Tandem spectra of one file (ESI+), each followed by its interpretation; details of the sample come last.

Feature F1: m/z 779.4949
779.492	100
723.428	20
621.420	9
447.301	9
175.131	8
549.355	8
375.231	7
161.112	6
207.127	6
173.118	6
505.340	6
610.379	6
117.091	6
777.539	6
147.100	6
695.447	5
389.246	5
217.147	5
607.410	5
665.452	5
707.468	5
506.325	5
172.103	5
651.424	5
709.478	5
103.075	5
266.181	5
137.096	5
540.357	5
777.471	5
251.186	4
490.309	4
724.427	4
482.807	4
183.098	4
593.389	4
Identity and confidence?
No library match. No confident formula. Losses from the precursor: C4H8 to 723.428. Low-mass fragments fit 137.096 C9H13O+. Observed at 10.5 min.

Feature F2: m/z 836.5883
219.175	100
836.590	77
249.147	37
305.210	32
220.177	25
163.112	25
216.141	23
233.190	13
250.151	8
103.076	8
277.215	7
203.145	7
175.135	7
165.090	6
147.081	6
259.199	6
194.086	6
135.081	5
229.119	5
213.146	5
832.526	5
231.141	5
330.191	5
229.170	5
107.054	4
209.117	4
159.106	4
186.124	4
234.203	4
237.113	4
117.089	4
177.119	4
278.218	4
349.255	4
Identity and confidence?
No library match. No confident formula. Low-mass fragments fit 163.112 C11H15O+, 103.076 C5H11O2+. Observed at 9.6 min.

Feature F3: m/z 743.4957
299.222	100	C17H31O4+
485.311	32	C26H45O8+
373.185	12	C18H29O8+
117.090	11
187.096	11	C9H15O4+
486.313	10
300.226	8
311.256	8	C19H35O3+
129.056	8	C6H9O3+
101.058	7
169.084	7
621.402	7
495.298	7	C27H43O8+
607.402	6	C31H59O11+ loss of C9H12O
228.145	6
231.164	6
332.219	6
535.349	6	C27H51O10+
375.237	6	C19H35O7+
381.329	6
563.372	6
663.434	6	C34H63O12+ loss of C6H8
111.044	6	C6H7O2+
433.284	5
424.780	5
453.287	5	C25H41O7+
263.057	5
313.275	5	C19H37O3+
662.410	5
740.506	5
342.217	5
487.325	5	C26H47O8+
643.464	5	C32H67O12+ loss of C8H4
234.189	4
505.332	4
561.451	4	C35H61O5+ loss of C5H10O7
What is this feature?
Likely formula C40H70O12 ([M+H]+, ion C40H71O12+). Another ion of the same compound would help confirm this. Observed at 10.4 min.

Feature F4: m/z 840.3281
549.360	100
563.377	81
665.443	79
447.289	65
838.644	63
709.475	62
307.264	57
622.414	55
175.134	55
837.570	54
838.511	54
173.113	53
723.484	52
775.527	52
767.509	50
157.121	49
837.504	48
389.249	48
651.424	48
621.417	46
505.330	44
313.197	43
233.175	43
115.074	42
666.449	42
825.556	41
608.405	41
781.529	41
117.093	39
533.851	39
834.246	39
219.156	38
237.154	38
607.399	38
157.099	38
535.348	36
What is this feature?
Tentative composition C39H54NO19+. Some main peaks are unassigned, so the spectrum may be mixed. Observed at 11.6 min.

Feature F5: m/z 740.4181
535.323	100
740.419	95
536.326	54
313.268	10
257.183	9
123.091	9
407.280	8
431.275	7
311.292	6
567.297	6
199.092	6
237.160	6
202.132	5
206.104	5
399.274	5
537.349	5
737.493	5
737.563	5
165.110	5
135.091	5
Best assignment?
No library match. No confident formula. Low-mass fragments fit 123.091 C7H11N2+. Observed at 9.3 min.

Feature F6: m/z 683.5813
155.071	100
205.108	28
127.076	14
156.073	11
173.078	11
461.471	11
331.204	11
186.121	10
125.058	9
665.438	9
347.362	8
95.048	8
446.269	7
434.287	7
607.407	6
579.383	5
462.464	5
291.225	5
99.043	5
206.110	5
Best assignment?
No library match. No confident formula. Low-mass fragments fit 155.071 C8H11O3+, 127.076 C7H11O2+. Observed at 12.2 min.

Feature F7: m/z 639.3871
639.387	100	precursor
583.325	6	C32H48NaO8+ loss of C4H8
527.267	3
636.403	3
584.329	3
637.405	3
396.190	2	C22H29NaO5+•
585.334	2
420.229	1	C25H33NaO4+•
What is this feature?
Tentative composition C36H56NaO8+. Observed at 9.9 min.

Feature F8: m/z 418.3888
151.096	100	C6H15O4+
401.361	64	C24H49O4+ loss of NH3
133.085	14
402.368	11
152.098	8
416.303	8
97.101	7	C7H13+
401.421	7
339.330	5
112.120	4
175.019	4
139.144	4
111.117	4
153.160	4
Annotation?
[M+NH4]+ of C24H48O4; a weak lead is 2-[2-[2-[(Z)-octadec-9-enoxy]ethoxy]ethoxy]ethanol, CCCCCCCCC=CCCCCCCCCOCCOCCOCCO or something close to it. Observed at 9.5 min.
Structure candidates for C24H48O4 [M+NH4]+, most likely first: 62% 2-[2-[2-[(Z)-octadec-9-enoxy]ethoxy]ethoxy]ethanol, CCCCCCCCC=CCCCCCCCCOCCOCCOCCO | 38% other

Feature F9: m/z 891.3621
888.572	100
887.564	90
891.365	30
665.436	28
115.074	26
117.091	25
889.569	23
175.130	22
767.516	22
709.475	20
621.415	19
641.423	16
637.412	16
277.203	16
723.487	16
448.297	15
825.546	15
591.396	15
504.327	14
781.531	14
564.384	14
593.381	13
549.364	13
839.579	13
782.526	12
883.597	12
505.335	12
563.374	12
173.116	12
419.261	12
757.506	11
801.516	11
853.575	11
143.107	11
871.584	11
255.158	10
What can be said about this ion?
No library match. No confident formula. Low-mass fragments fit 143.107 C8H15O2+, 117.091 C6H13O2+. Observed at 11.5 min.

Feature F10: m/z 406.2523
406.252	100	precursor
196.112	31	C14H14N+
197.113	6
119.086	5	C9H11+
404.345	4
328.318	2
Annotation?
[M+H]+ of C30H31N; a weak lead is diAMS, CC(C)(c1ccccc1)c1ccc(Nc2ccc(C(C)(C)c3ccccc3)cc2)cc1 or something close to it. Observed at 9.1 min.
Structure candidates for C30H31N [M+H]+, most likely first: 39% diAMS, CC(C)(c1ccccc1)c1ccc(Nc2ccc(C(C)(C)c3ccccc3)cc2)cc1 | 15% 3-methyl-N,N-bis(4-methylphenyl)-4-(3-phenylpropyl)aniline, Cc1ccc(N(c2ccc(C)cc2)c2ccc(CCCc3ccccc3)c(C)c2)cc1 | 46% other

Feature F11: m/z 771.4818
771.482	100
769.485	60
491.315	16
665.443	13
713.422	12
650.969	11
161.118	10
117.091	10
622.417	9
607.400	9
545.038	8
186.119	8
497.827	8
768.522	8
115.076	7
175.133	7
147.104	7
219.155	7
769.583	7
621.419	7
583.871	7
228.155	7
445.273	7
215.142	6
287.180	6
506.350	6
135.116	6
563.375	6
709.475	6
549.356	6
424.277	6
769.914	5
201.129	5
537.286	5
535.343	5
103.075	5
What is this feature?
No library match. No confident formula. Low-mass fragments fit 161.118 C8H17O3+, 115.076 C6H11O2+. Observed at 11.0 min.

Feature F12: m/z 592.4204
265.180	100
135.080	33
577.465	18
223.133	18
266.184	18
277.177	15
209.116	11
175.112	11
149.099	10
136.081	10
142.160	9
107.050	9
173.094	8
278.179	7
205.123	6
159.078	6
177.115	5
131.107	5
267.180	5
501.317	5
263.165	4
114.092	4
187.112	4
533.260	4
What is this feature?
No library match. No confident formula. Low-mass fragments fit 142.160 C9H20N+, 107.050 C7H7O+. Observed at 9.2 min.

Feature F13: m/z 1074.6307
265.180	100	C16H25O3+
325.179	53	C21H25O3+
135.080	49
549.320	34
266.183	28
834.468	19	C52H66O9+•
833.454	19	C51H63NO9+•
136.083	15
173.095	14	C12H13O+
1074.637	14	precursor
327.196	12	C21H27O3+
191.104	11
550.333	9
209.113	8
495.134	8
457.232	7
1072.553	7
610.328	6
233.124	6
326.183	6
609.315	6
381.238	5
131.103	5
Best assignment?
Tentative composition C65H88NO12+. Another ion of the same compound would help confirm this. Observed at 9.5 min.

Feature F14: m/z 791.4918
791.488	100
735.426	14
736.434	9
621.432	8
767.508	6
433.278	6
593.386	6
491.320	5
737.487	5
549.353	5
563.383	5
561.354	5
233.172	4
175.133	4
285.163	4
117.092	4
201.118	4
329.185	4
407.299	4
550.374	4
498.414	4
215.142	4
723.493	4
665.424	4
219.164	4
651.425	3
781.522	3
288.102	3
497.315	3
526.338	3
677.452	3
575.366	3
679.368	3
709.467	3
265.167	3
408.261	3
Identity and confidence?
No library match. No confident formula. Losses from the precursor: C4H8 to 735.426. Low-mass fragments fit 117.092 C6H13O2+. Observed at 10.7 min.

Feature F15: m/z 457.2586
221.117	100	C13H17O3+
135.080	40
147.079	23	C10H11O+
265.181	18	C16H25O3+ loss of C11H12O3
277.177	17
149.096	16	C10H13O+
223.131	15
187.112	11	C13H15O+
222.120	9
175.110	8
205.118	8
159.081	6	C11H11O+
266.183	6
205.160	6
188.117	6
203.105	5
145.064	5	C10H9O+
204.109	5
293.177	5
209.119	5
136.083	5
370.207	4
148.085	4
173.097	4
275.170	4
224.135	4
233.117	4
What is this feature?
Tentative composition C27H37O6+. Observed at 9.2 min.
Structure candidates for C27H36O6 [M+H]+, most likely first: 18% CC(COc1ccc(C(C)(C)c2ccc(OCC(C)OCC3CO3)cc2)cc1)OCC1CO1 | 13% CCCc1ccc(CCC(=O)OCC)cc1OCCCOc1cc(O)c(C(C)=O)cc1CC | 4% CCCc1c(CCC(=O)OCC)cccc1OCCCOc1cc(O)c(C(C)=O)cc1CC | 65% other

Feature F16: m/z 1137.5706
325.180	100	C21H25O3+
135.081	90
285.148	84	C18H21O3+
1137.575	33	precursor
569.286	30
609.320	29
173.097	22	C12H13O+
326.184	16
610.318	13
191.105	11
286.154	11
107.049	11	C7H7O+
133.066	10
570.289	10
597.362	9
136.085	8
105.069	6
327.185	6
174.103	6
571.296	5
457.241	5	C23H37O9+
417.208	5	C27H29O4+
741.379	5
853.420	5
366.201	5
145.064	4	C10H9O+
309.205	4
1135.630	4
458.239	4
287.157	3
475.242	3
189.091	3
455.220	3
742.388	3
893.467	3
611.336	3
Identity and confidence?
Likely formula C72H80O12 ([M+H]+, ion C72H81O12+). Observed at 9.3 min.

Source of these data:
Organism or sample type: Cyanobacteria
Instrument: maXis
Study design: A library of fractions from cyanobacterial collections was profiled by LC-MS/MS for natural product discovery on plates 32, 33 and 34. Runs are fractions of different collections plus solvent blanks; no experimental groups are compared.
Title: Cyanobacteria Plate 32 33 34
